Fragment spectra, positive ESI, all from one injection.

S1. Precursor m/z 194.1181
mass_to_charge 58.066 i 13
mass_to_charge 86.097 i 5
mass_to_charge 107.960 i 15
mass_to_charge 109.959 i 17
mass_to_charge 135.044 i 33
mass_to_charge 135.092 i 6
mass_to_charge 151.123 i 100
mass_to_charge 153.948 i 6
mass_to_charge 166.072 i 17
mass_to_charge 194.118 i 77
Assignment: Ion C11H16NO2+, likely [M+H]+ of C11H15NO2; structure open. Some main peaks are unassigned, so the spectrum may be mixed. Elutes at 0.5 min.

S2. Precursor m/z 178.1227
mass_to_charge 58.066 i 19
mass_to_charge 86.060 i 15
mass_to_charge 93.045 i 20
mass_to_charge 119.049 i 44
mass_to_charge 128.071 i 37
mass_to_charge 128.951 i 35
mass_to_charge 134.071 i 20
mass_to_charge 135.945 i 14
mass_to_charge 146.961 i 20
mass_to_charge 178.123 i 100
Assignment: Ion C11H16NO+, likely [M+H]+ of C11H15NO; structure open. Elutes at 0.7 min.

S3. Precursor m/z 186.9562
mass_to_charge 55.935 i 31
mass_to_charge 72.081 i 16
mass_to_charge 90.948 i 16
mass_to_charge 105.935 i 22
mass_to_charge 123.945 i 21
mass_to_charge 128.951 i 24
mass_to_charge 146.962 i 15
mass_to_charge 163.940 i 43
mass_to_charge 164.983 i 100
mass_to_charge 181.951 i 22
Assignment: Likely inorganic or metal-containing ion. Elutes at 0.9 min.

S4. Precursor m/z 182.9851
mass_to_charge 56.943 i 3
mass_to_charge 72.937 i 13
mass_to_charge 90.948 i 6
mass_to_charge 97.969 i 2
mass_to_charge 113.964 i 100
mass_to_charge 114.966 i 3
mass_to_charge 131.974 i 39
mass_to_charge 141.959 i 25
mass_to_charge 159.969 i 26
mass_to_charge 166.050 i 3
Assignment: Likely inorganic or metal-containing ion. Elutes at 0.5 min.

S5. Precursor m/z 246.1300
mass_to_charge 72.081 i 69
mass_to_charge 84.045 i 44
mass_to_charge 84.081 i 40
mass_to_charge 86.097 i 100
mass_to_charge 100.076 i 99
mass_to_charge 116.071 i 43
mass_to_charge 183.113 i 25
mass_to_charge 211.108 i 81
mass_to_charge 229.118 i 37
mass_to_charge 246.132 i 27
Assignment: Low-mass fragments fit 86.097 C5H12N+, 84.081 C5H10N+, 72.081 C4H10N+. Often a marker: 86.097 (leucine or isoleucine immonium), 84.081 (lysine or pipecolate immonium); isomers are possible. Elutes at 0.4 min.

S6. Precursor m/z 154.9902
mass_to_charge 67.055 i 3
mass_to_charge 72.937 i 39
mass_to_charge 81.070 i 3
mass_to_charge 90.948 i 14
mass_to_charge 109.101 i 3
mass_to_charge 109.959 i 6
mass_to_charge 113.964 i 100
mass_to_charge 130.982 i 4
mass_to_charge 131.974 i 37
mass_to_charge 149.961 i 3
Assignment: Likely inorganic or metal-containing ion. Elutes at 0.9 min.

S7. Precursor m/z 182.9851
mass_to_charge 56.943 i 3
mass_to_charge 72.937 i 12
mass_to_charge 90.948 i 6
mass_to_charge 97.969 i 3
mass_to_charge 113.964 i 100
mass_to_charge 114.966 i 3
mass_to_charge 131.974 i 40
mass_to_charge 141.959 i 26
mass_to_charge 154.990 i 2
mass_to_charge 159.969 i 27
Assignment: Likely inorganic or metal-containing ion. Elutes at 0.7 min.

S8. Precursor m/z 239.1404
mass_to_charge 89.060 i 7
mass_to_charge 123.092 i 7 id C7H11N2+ (C5H8O3 lost)
mass_to_charge 134.904 i 6
mass_to_charge 136.904 i 11
mass_to_charge 137.107 i 10 id C8H13N2+ (C4H6O3 lost)
mass_to_charge 179.118 i 11 id C10H15N2O+ (C2H4O2 lost)
mass_to_charge 193.133 i 13 id C11H17N2O+ (CH2O2 lost)
mass_to_charge 214.915 i 6
mass_to_charge 216.916 i 17
mass_to_charge 239.139 i 100 id precursor
Assignment: Tentative composition C12H19N2O3+. A better scan would help confirm this. Elutes at 0.8 min.

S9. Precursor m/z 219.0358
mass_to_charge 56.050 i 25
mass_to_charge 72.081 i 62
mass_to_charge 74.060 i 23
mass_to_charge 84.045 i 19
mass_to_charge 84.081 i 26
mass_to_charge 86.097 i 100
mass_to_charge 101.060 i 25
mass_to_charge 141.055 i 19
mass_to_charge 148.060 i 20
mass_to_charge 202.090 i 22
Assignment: No annotation. Elutes at 0.4 min.

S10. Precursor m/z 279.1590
mass_to_charge 57.070 i 24 id C4H9+
mass_to_charge 71.086 i 3
mass_to_charge 84.960 i 12
mass_to_charge 149.023 i 100 id C8H5O3+ (C8H18O lost)
mass_to_charge 150.027 i 8
mass_to_charge 167.035 i 7 id C8H7O4+ (C8H16 lost)
mass_to_charge 213.922 i 19
mass_to_charge 214.921 i 5
mass_to_charge 228.909 i 8
mass_to_charge 231.934 i 7
Assignment: The ion is C16H23O4+. A better scan would help confirm this. Elutes at 0.1 min.
Structure candidates for C16H22O4 [M+H]+, most likely first: Diisobutyl phthalate, CC(C)COC(=O)c1ccccc1C(=O)OCC(C)C, p=6%; Octyl hydrogen phthalate, CCCCCCCCOC(=O)c1ccccc1C(=O)O, p=5%; Dibutyl phthalate, CCCCOC(=O)c1ccccc1C(=O)OCCCC, p=3%; other, p=86%

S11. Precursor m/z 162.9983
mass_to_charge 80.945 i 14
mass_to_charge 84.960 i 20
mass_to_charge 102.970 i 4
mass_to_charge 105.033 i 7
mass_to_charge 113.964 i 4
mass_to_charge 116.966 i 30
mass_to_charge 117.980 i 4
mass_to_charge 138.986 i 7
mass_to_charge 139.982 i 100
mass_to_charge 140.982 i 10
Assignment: Likely inorganic or metal-containing ion. Elutes at 0.8 min.

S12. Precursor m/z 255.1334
mass_to_charge 84.081 i 5 id C5H10N+ (C7H9NO4 lost)
mass_to_charge 113.964 i 5
mass_to_charge 118.065 i 5 id C8H8N+ (C4H11NO4 lost)
mass_to_charge 123.092 i 45 id C7H11N2+ (C5H8O4 lost)
mass_to_charge 124.095 i 4
mass_to_charge 139.050 i 8 id C6H7N2O2+ (C6H12O2 lost)
mass_to_charge 195.113 i 4 id C10H15N2O2+ (C2H4O2 lost)
mass_to_charge 208.061 i 16
mass_to_charge 209.129 i 8 id C11H17N2O2+ (CH2O2 lost)
mass_to_charge 255.134 i 100 id precursor
Assignment: Tentative composition C12H19N2O4+. A better scan would help confirm this. Elutes at 0.4 min.

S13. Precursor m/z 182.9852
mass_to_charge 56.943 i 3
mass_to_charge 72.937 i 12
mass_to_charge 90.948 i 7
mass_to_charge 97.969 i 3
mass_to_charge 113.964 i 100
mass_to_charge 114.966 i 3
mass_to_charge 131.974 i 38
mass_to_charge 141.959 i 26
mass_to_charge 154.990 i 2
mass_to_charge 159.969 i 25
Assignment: Likely inorganic or metal-containing ion. Elutes at 0.9 min.

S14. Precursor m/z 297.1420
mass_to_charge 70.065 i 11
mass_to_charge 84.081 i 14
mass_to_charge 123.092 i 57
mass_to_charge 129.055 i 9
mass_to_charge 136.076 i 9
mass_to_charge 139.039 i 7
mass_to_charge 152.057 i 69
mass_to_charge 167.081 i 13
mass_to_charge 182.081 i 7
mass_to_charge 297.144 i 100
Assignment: Low-mass fragments fit 123.092 C7H11N2+, 84.081 C5H10N+, 70.065 C4H8N+. Often a marker: 84.081 (lysine or pipecolate immonium), 70.065 (proline immonium); isomers are possible. Elutes at 0.5 min.

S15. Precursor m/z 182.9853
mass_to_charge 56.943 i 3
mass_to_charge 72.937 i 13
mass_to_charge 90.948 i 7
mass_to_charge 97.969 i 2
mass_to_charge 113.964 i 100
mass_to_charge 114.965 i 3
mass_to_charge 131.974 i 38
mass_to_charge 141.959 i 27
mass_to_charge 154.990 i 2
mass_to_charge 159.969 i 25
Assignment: Likely inorganic or metal-containing ion. Elutes at 0.1 min.

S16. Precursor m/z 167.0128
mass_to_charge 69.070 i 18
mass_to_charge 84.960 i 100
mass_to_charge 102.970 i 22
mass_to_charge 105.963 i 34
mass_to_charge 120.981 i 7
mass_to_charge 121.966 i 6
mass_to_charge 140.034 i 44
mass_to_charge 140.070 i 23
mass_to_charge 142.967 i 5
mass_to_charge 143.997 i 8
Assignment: Likely calcium adduct ion: CaC5H7N2O2+. A better scan would help confirm this. Elutes at 0.8 min.

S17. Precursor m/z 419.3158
mass_to_charge 51.002 i 2
mass_to_charge 57.070 i 44 id C4H9+
mass_to_charge 71.086 i 100 id C5H11+
mass_to_charge 72.089 i 3
mass_to_charge 85.101 i 61 id C6H13+
mass_to_charge 101.868 i 3
mass_to_charge 125.010 i 3
mass_to_charge 149.024 i 83 id C8H5O3+
mass_to_charge 150.027 i 6
Assignment: Ion C26H43O4+, likely [M+H]+ of C26H42O4; structure open. Elutes at 0.0 min.
Structure candidates for C26H42O4 [M+H]+, most likely first: Diisononyl phthalate, CC(C)CCCCCCOC(=O)c1ccccc1C(=O)OCCCCCCC(C)C, p=30%; Bis(3,5,5-trimethylhexyl) phthalate, CC(CCOC(=O)c1ccccc1C(=O)OCCC(C)CC(C)(C)C)CC(C)(C)C, p=5%; bis(2,4-dimethylheptyl) benzene-1,2-dicarboxylate, CCCC(C)CC(C)COC(=O)c1ccccc1C(=O)OCC(C)CC(C)CCC, p=3%; other, p=62%

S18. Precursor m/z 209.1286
mass_to_charge 87.044 i 8 id C4H7O2+ (C7H10N2 lost)
mass_to_charge 101.060 i 16 id C5H9O2+ (C6H8N2 lost)
mass_to_charge 110.060 i 30 id C6H8NO+ (C5H9NO lost)
mass_to_charge 123.092 i 11 id C7H11N2+ (C4H6O2 lost)
mass_to_charge 137.107 i 19 id C8H13N2+ (C3H4O2 lost)
mass_to_charge 149.107 i 29 id C9H13N2+ (C2H4O2 lost)
mass_to_charge 154.072 i 12
mass_to_charge 165.139 i 10 id C10H17N2+ (CO2 lost)
mass_to_charge 182.067 i 67
mass_to_charge 209.129 i 100 id precursor
Assignment: Tentative composition C11H17N2O2+. Elutes at 0.6 min.

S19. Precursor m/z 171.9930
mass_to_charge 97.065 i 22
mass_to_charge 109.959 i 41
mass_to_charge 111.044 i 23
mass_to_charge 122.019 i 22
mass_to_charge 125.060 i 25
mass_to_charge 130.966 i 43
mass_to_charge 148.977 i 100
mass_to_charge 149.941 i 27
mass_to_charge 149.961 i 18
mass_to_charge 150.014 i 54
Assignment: Likely inorganic or metal-containing ion. A better scan would help confirm this. Elutes at 0.9 min.

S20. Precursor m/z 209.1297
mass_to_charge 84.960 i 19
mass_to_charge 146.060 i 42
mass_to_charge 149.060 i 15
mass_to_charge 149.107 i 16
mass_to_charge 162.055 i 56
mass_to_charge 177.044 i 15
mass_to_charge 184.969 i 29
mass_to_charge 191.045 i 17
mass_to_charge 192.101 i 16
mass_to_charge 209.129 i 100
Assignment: Tentative composition C11H17N2O2+. Elutes at 0.8 min.

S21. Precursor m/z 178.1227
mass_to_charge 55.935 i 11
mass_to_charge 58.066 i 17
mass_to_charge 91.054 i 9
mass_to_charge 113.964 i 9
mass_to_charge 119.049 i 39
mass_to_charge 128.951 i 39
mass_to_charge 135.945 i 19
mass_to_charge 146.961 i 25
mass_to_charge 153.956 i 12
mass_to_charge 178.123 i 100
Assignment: The ion is C11H16NO+. A better scan would help confirm this. Elutes at 0.1 min.

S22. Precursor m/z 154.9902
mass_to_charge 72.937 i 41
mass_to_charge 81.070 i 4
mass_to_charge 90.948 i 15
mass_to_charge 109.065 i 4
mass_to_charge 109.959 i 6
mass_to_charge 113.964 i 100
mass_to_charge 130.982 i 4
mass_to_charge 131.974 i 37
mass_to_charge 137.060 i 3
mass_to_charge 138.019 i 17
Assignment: Likely inorganic or metal-containing ion. Elutes at 0.7 min.

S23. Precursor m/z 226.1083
mass_to_charge 55.055 i 19 id C4H7+ (C7H9NO4 lost)
mass_to_charge 70.065 i 15 id C4H8N+ (C7H8O4 lost)
mass_to_charge 84.081 i 13 id C5H10N+ (C6H6O4 lost)
mass_to_charge 101.060 i 22 id C5H9O2+ (C6H7NO2 lost)
mass_to_charge 123.091 i 18
mass_to_charge 126.055 i 51 id C6H8NO2+ (C5H8O2 lost)
mass_to_charge 128.071 i 13 id C6H10NO2+ (C5H6O2 lost)
mass_to_charge 181.098 i 12
mass_to_charge 184.969 i 14
mass_to_charge 226.107 i 100 id precursor
Assignment: Tentative composition C11H16NO4+. A better scan would help confirm this. Elutes at 0.6 min.

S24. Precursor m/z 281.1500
mass_to_charge 55.055 i 23 id C4H7+
mass_to_charge 70.065 i 11 id C4H8N+
mass_to_charge 84.081 i 11 id C5H10N+ (C9H11NO4 lost)
mass_to_charge 101.060 i 47 id C5H9O2+ (C9H12N2O2 lost)
mass_to_charge 135.091 i 15 id C8H11N2+ (C6H10O4 lost)
mass_to_charge 156.102 i 15 id C8H14NO2+ (C6H7NO2 lost)
mass_to_charge 163.087 i 25 id C9H11N2O+ (C5H10O3 lost)
mass_to_charge 174.088 i 13
mass_to_charge 181.097 i 29 id C9H13N2O2+ (C5H8O2 lost)
mass_to_charge 281.149 i 100 id precursor
Assignment: Tentative composition C14H21N2O4+. A better scan would help confirm this. Elutes at 0.6 min.
Structure candidates for C14H20N2O4 [M+H]+, most likely first: Val-Tyr, CC(C)C(N)C(=O)NC(Cc1ccc(O)cc1)C(=O)O, p=9%; CCCC(N)C(=O)NC(Cc1ccc(O)cc1)C(=O)O, p=4%; other, p=87%

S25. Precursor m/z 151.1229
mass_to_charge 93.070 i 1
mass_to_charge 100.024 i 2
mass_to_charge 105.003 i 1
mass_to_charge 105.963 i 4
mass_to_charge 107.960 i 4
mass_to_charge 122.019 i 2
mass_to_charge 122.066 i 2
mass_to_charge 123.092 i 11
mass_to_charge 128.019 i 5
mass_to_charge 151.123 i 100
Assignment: The ion is C9H15N2+. Elutes at 0.5 min.

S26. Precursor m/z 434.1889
mass_to_charge 70.065 i 6 id C4H8N+
mass_to_charge 72.081 i 16 id C4H10N+
mass_to_charge 127.087 i 11 id C6H11N2O+
mass_to_charge 169.097 i 35 id C8H13N2O2+
mass_to_charge 201.069 i 23
mass_to_charge 240.171 i 4 id C12H22N3O2+ (C5H10N2O2S2 lost)
mass_to_charge 306.130 i 5 id C12H24N3O2S2+ (C5H8N2O2 lost)
mass_to_charge 323.157 i 11 id C12H27N4O2S2+ (C5H5NO2 lost)
mass_to_charge 416.178 i 6 id C17H30N5O3S2+ (H2O lost)
mass_to_charge 434.189 i 100 id precursor
Assignment: Ion C17H32N5O4S2+, likely [M+H]+ of C17H31N5O4S2; structure open. Likely class: Carboxylic acids and derivatives. Elutes at 0.5 min.

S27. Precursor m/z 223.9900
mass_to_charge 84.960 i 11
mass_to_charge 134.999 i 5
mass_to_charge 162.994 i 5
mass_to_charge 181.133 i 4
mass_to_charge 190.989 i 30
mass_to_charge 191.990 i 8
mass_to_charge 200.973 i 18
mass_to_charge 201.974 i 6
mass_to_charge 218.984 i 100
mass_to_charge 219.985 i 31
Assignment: Likely metal adduct ion. Elutes at 0.3 min.

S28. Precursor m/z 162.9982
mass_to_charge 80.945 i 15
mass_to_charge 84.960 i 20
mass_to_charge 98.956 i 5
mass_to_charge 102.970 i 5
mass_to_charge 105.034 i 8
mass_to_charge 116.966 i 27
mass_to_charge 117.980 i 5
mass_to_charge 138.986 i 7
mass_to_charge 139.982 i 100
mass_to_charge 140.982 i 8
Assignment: Likely inorganic or metal-containing ion. Elutes at 0.9 min.

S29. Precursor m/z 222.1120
mass_to_charge 55.055 i 35 id C4H7+ (C8H9NO3 lost)
mass_to_charge 58.066 i 12 id C3H8N+ (C9H8O3 lost)
mass_to_charge 83.049 i 19 id C5H7O+ (C7H9NO2 lost)
mass_to_charge 101.060 i 80 id C5H9O2+ (C7H7NO lost)
mass_to_charge 119.049 i 12 id C8H7O+ (C4H9NO2 lost)
mass_to_charge 123.092 i 100
mass_to_charge 149.023 i 12 id C8H5O3+ (C4H11N lost)
mass_to_charge 153.041 i 6
mass_to_charge 178.123 i 11 id C11H16NO+ (CO2 lost)
mass_to_charge 222.112 i 30 id precursor
Assignment: Ion C12H16NO3+, likely [M+H]+ of C12H15NO3; structure open. Elutes at 0.8 min.

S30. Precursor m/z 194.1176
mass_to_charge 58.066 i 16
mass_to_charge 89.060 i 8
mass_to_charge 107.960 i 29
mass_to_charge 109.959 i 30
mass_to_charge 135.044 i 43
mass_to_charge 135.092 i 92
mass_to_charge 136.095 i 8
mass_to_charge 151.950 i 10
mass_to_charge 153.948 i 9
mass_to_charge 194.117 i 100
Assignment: Ion C11H16NO2+, likely [M+H]+ of C11H15NO2; structure open. Elutes at 0.8 min.

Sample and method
Sample origin: Rattus norvegicus
MS platform: Q Exactive
Material: feces
Study: ONR RatStudy
Repository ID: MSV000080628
